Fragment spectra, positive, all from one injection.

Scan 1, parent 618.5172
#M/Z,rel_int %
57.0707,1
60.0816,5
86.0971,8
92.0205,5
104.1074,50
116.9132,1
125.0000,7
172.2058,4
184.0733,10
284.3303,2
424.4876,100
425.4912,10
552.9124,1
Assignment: Low-mass fragments fit 104.1074 C5H14NO+, 86.0971 C5H12N+. Commonly read as 104.1074 (choline), though other structures fit. No formula scored well. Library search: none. Observed at 576 s.

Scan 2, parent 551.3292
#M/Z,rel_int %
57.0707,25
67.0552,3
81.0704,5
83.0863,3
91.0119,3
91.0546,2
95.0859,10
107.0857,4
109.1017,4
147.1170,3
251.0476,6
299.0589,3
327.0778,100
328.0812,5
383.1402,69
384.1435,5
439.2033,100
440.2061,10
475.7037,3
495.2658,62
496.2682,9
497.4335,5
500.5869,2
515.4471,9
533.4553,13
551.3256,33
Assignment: The ion is C34H48O4P+. Observed at 583 s.

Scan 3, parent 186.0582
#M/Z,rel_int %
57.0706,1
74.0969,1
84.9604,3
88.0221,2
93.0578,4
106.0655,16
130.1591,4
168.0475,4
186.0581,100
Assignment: Best ion formula, uncertain: C8H12NO2S+. (p = 0.62). Observed at 575 s.
Peak formulas, by exact mass: 186.0581 = C8H12NO2S+ precursor; 168.0475 = C8H10NOS+ (H2O lost); 106.0655 = C7H8N+ (CH4O2S lost); 93.0578 = C6H7N+•; 88.0221 = C3H6NS+ (C5H6O2 lost); 57.0706 = C4H9+

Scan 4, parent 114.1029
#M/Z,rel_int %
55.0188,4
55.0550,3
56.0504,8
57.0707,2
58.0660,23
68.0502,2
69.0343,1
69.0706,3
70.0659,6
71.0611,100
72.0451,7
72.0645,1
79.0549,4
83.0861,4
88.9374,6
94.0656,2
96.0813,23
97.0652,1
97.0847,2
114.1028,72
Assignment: Likely formula C5H11N3 ([M+H]+, ion C5H12N3+). (p = 0.73). Observed at 577 s.
Peak formulas, by exact mass: 114.1028 = C5H12N3+ precursor; 71.0611 = C3H7N2+ (C2H5N lost); 70.0659 = C4H8N+ (CH4N2 lost); 58.0660 = C3H8N+ (C2H4N2 lost); 56.0504 = C3H6N+ (C2H6N2 lost)

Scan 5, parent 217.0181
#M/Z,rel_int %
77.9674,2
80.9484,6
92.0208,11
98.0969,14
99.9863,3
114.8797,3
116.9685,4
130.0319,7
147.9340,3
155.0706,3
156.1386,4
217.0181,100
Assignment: Likely inorganic or metal-containing ion. A better scan would help confirm this. (p = 0.78). Observed at 574 s.

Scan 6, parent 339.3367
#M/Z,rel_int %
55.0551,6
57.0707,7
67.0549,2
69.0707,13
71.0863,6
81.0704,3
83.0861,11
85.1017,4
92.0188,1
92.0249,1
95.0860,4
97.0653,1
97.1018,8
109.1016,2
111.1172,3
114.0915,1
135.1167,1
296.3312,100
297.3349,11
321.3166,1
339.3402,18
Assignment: The ion is C21H43N2O+. Observed at 567 s.

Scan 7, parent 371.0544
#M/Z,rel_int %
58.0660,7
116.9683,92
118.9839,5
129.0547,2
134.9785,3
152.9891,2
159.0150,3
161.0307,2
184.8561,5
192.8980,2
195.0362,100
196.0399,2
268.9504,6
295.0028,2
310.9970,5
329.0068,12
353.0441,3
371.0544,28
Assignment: Likely metal adduct ion. (p = 0.78). Observed at 583 s.

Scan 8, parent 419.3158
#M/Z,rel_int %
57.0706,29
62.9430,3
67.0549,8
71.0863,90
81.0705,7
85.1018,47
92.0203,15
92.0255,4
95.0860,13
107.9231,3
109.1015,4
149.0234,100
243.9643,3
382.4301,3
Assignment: Likely formula C26H42O4 ([M+H]+, ion C26H43O4+). (p = 0.96). Observed at 571 s.
Peak formulas, by exact mass: 149.0234 = C8H5O3+; 109.1015 = C8H13+; 95.0860 = C7H11+; 85.1018 = C6H13+; 81.0705 = C6H9+; 71.0863 = C5H11+; 67.0549 = C5H7+; 57.0706 = C4H9+
Candidates for C26H42O4 [M+H]+, with the chance of each: Diisononyl phthalate, CC(C)CCCCCCOC(=O)c1ccccc1C(=O)OCCCCCCC(C)C: 30%; Bis(3,5,5-trimethylhexyl) phthalate, CC(CCOC(=O)c1ccccc1C(=O)OCCC(C)CC(C)(C)C)CC(C)(C)C: 5%; bis(2,4-dimethylheptyl) benzene-1,2-dicarboxylate, CCCC(C)CC(C)COC(=O)c1ccccc1C(=O)OCC(C)CC(C)CCC: 3%; not listed: 62%

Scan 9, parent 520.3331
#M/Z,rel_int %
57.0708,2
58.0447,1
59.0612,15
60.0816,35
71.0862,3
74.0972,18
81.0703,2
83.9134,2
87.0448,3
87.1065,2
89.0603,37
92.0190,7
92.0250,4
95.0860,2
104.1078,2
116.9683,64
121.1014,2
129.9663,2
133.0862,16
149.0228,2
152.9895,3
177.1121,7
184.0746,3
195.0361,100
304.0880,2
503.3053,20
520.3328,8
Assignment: The ion is C22H50NO12+. Observed at 570 s.

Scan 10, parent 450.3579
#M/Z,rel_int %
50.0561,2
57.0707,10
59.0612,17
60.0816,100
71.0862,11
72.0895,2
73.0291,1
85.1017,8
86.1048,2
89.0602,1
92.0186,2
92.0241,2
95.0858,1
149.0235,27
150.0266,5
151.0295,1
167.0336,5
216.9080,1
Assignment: Best ion formula, uncertain: C27H48NO4+. Another ion of the same compound would help confirm this. (p = 0.74). Observed at 577 s.
Peak formulas, by exact mass: 167.0336 = C8H7O4+; 149.0235 = C8H5O3+; 85.1017 = C6H13+; 71.0862 = C5H11+; 57.0707 = C4H9+

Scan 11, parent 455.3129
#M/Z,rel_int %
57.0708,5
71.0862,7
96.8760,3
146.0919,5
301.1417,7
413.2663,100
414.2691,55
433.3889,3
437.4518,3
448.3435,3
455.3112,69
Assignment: Losses from the precursor: C3H6 to 413.2663. Low-mass fragments fit 71.0862 C5H11+. No formula scored well. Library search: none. Observed at 578 s.

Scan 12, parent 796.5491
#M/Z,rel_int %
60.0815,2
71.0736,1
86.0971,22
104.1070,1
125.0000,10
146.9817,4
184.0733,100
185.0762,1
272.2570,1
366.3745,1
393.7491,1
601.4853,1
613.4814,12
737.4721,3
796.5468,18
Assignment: Likely formula C44H78NO9P ([M+H]+, ion C44H79NO9P+). (p = 0.79). Observed at 569 s.
Peak formulas, by exact mass: 796.5468 = C44H79NO9P+ precursor; 613.4814 = C32H70O8P+; 184.0733 = C5H15NO4P+; 125.0000 = C2H6O4P+; 86.0971 = C5H12N+

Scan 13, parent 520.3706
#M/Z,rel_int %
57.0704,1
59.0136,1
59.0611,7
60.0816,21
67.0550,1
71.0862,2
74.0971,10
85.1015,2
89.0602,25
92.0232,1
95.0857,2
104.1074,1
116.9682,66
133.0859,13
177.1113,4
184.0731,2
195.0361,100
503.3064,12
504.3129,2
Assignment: Low-mass fragments fit 133.0859 C6H13O3+, 89.0602 C4H9O2+, 74.0971 C4H12N+, 59.0611 C2H7N2+. Commonly read as 89.0602 (polyethylene glycol unit), though other structures fit. No formula scored well. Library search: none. Observed at 566 s.

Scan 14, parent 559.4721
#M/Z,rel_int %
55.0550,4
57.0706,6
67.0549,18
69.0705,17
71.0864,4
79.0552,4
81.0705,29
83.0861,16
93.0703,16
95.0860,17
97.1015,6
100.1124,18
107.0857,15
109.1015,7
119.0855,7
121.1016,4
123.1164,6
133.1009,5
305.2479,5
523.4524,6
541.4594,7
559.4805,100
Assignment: Losses from the precursor: 2 H2O to 523.4524. Low-mass fragments fit 121.1016 C9H13+, 119.0855 C9H11+, 109.1015 C8H13+, 107.0857 C8H11+, 100.1124 C6H14N+, 97.1015 C7H13+, 95.0860 C7H11+, 93.0703 C7H9+, 83.0861 C6H11+, 81.0705 C6H9+, 69.0705 C5H9+, 67.0549 C5H7+. No formula scored well. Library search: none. Observed at 574 s.

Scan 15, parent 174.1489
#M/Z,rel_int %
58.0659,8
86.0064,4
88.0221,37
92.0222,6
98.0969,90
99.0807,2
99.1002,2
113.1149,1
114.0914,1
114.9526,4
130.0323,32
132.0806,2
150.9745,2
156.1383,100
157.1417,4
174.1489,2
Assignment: The ion is C9H20NO2+. (p = 1.00). Observed at 575 s.
Peak formulas, by exact mass: 174.1489 = C9H20NO2+ precursor; 156.1383 = C9H18NO+ (H2O lost); 98.0969 = C6H12N+ (C3H8O2 lost); 58.0659 = C3H8N+
Candidates for C9H21NO3 [M+H-H2O]+, with the chance of each: Triisopropanolamine, CC(O)CN(CC(C)O)CC(C)O: 30%; not listed: 70%

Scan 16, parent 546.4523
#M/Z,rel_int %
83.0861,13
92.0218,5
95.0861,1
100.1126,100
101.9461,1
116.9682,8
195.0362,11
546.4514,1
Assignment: Candidate ion formulas, none certain: C34H60NO4+ (score 0.68, explains 61%). Assuming C34H60NO4+: peaks explained: 100.1126 C6H14N+, 83.0861 C6H11+. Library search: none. Observed at 575 s.

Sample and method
Organism: Homo sapiens
Acquired on: Q-Exactive MS
Study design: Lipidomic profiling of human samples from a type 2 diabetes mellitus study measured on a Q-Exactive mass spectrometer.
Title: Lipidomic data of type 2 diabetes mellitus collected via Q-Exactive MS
